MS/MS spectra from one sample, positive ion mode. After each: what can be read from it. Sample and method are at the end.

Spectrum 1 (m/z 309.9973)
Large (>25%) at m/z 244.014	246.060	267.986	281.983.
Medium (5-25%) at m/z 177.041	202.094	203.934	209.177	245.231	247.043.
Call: Reads as inorganic or metal-containing ion. A better scan would help confirm this. Eluted at 0.6 min. Collision energy 35.

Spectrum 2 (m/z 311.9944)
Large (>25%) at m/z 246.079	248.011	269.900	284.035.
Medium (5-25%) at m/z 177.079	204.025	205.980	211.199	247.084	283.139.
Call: Reads as inorganic or metal-containing ion. A better scan would help confirm this. Eluted at 0.6 min. Collision energy 35.

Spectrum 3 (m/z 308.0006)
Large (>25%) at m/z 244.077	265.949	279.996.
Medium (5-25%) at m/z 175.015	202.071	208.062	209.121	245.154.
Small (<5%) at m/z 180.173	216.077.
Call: Reads as inorganic or metal-containing ion. A better scan would help confirm this. Eluted at 0.6 min. Collision energy 35.

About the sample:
Organism listed for the study: Brassica oleracea var. capitata
MS platform: LTQ-FT (Thermo Fisher Scientific)
Sample: cultivar: Teruyoshi; tissue: leaf; organism: Brassica oleracea var. capitata
Study: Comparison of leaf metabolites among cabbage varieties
